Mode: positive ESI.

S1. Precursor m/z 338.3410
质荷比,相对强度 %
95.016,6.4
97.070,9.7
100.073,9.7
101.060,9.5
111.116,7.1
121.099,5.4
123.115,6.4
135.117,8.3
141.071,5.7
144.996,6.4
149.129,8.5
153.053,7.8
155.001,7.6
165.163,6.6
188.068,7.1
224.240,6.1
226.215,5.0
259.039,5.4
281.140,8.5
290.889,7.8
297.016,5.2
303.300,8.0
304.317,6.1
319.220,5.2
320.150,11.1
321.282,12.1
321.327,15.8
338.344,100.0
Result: Ion formula C22H44NO+; adduct and structure open. A better scan would help confirm this. RT = 9.2 min

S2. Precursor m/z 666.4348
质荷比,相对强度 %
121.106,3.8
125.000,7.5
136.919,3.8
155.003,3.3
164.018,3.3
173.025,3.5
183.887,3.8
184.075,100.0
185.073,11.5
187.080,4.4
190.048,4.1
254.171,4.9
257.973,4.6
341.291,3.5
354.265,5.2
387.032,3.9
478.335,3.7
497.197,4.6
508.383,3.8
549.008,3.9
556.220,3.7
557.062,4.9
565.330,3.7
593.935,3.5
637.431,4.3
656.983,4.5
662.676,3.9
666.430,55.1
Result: Likely formula C33H64NO10P ([M+H]+, ion C33H65NO10P+). RT = 9.2 min.
Assigned peaks: m/z 125.000 C2H6O4P+ | m/z 184.075 C12H10NO+ | m/z 190.048 C3H13NO6P+ | m/z 354.265 C20H36NO4+ | m/z 666.430 precursor

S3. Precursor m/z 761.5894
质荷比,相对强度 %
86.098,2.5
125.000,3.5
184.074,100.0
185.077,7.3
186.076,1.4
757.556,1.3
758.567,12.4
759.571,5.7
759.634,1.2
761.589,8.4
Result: Probably PC 34:1, C42H82NO8P, as [M+H]+. What was isolated is the M+1 isotope of that ion. RT = 9.2 min

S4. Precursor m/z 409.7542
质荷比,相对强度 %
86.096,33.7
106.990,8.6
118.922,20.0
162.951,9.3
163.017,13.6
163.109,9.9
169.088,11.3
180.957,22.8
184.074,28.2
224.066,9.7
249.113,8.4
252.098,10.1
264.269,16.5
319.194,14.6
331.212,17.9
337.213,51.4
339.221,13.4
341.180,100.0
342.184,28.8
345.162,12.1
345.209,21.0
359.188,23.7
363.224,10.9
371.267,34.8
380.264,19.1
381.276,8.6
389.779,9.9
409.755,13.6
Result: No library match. No formula scored well. RT = 9.2 min

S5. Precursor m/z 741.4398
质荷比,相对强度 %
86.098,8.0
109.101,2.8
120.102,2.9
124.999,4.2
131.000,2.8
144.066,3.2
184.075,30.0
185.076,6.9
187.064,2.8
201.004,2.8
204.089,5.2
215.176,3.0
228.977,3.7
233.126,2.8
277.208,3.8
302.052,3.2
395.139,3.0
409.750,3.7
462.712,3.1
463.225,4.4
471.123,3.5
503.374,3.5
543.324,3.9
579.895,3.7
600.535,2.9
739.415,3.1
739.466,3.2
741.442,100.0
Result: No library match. No formula scored well. RT = 9.2 min

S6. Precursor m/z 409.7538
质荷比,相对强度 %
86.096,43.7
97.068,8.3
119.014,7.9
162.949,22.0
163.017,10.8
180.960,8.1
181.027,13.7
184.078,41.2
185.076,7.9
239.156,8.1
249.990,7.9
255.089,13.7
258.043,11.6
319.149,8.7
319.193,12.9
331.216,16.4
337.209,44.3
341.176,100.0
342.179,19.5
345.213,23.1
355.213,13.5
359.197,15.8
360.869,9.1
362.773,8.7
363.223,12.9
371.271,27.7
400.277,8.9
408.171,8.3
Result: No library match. No formula scored well. RT = 9.2 min

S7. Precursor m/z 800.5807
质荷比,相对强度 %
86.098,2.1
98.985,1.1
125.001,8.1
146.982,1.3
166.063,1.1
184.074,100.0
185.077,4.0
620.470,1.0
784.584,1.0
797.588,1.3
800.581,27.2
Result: Best ion formula, uncertain: C44H83NO9P+. RT = 9.3 min.
Assigned peaks: m/z 184.074 C5H15NO4P+ | m/z 800.581 precursor

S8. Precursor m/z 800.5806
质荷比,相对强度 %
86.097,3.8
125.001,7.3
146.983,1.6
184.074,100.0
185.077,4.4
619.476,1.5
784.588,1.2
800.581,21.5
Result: Best ion formula, uncertain: C44H83NO9P+. RT = 9.3 min.
Assigned peaks: m/z 184.074 C5H15NO4P+

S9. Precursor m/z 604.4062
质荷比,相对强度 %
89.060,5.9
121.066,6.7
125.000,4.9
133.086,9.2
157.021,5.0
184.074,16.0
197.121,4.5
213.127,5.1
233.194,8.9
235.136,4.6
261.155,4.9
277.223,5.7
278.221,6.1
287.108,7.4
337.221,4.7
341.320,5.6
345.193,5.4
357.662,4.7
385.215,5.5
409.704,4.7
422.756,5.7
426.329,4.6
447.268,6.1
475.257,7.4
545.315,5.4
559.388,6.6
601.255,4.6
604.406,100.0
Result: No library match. No formula scored well. RT = 9.3 min

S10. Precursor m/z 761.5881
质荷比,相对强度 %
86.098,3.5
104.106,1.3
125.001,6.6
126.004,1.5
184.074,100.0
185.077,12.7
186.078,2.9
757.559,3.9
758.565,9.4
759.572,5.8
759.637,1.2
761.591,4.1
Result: Probably PC 34:1, C42H82NO8P, as [M+H]+. What was isolated is the M+1 isotope of that ion. RT = 9.4 min

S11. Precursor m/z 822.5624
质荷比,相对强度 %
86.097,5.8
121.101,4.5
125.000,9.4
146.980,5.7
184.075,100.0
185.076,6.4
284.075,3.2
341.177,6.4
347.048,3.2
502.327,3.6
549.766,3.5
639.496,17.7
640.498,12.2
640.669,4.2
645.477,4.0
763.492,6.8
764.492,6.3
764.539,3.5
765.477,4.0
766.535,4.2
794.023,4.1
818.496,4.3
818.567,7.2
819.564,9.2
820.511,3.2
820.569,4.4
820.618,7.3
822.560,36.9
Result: Best ion formula, uncertain: C44H82NNaO9P+. Class: Glycerophospholipids. Another ion of the same compound would help confirm this. RT = 9.4 min.
Assigned peaks: m/z 86.097 C5H12N+ | m/z 121.101 C9H13+ | m/z 184.075 C12H10NO+ | m/z 763.492 C41H73NaO9P+ loss of C3H9N | m/z 822.560 precursor

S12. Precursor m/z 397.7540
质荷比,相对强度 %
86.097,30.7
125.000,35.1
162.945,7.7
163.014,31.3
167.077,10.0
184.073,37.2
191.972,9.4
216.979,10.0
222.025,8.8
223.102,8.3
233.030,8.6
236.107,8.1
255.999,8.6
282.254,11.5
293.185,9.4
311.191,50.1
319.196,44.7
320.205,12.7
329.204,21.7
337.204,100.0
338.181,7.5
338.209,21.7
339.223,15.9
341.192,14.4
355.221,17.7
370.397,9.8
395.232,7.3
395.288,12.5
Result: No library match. No formula scored well. RT = 9.4 min

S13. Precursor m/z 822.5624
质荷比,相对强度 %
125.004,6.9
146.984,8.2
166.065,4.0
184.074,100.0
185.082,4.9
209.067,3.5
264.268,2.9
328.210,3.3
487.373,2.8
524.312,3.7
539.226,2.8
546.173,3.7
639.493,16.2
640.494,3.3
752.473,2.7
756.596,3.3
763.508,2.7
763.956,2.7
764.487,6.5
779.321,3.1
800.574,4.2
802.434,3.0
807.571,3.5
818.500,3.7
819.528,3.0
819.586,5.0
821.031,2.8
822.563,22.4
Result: Likely formula C46H80NO9P ([M+H]+, ion C46H81NO9P+). Class: Glycerophospholipids. RT = 9.4 min.
Assigned peaks: m/z 146.984 C4H4O4P+ | m/z 166.065 C12H8N+ | m/z 184.074 C5H15NO4P+ | m/z 764.487 C42H71NO9P+ loss of C4H10 | m/z 822.563 precursor

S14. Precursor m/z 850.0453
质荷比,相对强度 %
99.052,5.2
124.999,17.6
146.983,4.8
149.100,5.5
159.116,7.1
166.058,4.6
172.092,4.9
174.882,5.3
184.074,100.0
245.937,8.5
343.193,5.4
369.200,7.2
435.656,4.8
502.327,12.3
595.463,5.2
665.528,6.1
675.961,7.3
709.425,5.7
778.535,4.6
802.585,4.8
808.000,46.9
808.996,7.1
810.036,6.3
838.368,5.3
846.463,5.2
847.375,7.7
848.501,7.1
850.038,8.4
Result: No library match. No formula scored well. Precursor loses C3H6 to 808.000. RT = 9.4 min

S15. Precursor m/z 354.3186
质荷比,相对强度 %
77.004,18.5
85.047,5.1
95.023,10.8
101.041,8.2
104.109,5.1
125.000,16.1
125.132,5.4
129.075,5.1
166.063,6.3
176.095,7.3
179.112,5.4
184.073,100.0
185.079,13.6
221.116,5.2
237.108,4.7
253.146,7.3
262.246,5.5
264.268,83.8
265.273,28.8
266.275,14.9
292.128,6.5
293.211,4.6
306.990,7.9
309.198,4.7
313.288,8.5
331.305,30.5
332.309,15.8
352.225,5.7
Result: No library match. No formula scored well. RT = 9.4 min

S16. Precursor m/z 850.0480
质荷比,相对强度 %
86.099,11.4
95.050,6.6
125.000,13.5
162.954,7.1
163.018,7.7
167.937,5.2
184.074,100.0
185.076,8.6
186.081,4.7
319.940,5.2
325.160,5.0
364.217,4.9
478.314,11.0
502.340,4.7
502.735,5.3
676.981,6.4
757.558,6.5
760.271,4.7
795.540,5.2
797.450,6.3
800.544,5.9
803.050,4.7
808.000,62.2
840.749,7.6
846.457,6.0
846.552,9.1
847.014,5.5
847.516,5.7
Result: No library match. No formula scored well. Precursor loses C3H6 to 808.000. RT = 9.4 min

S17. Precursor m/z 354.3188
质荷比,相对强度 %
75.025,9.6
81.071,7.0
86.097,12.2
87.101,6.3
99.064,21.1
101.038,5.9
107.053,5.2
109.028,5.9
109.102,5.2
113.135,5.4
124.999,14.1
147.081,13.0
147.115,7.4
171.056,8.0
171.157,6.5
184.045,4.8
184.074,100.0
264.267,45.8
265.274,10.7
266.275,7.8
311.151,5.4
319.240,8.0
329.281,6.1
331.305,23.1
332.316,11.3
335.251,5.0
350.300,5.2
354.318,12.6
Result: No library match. No formula scored well. RT = 9.4 min

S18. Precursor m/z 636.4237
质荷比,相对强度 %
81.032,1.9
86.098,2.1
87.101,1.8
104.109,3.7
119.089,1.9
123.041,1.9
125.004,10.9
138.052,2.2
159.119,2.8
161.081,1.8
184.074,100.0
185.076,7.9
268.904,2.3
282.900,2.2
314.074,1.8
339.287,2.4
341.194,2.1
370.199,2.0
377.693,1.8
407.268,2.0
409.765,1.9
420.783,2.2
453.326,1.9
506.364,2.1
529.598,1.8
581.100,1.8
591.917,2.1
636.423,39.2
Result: Best ion formula, uncertain: C32H63NO9P+. A better scan would help confirm this. RT = 9.4 min.
Assigned peaks: m/z 184.074 C5H15NO4P+ | m/z 636.423 precursor

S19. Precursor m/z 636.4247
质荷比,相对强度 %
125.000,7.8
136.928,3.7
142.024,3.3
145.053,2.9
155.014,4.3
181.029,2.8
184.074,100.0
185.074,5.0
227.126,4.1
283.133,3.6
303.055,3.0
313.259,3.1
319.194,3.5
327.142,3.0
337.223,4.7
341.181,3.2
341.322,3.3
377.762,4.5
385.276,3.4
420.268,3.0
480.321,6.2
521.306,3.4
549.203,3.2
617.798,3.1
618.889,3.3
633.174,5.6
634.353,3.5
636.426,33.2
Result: Best ion formula, uncertain: C32H63NO9P+. RT = 9.5 min.
Assigned peaks: m/z 125.000 C2H6O4P+ | m/z 184.074 C5H15NO4P+ | m/z 636.426 precursor

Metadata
MS platform: maXis 4G
Run type: blank
Study: Nobel twin study blood plasma
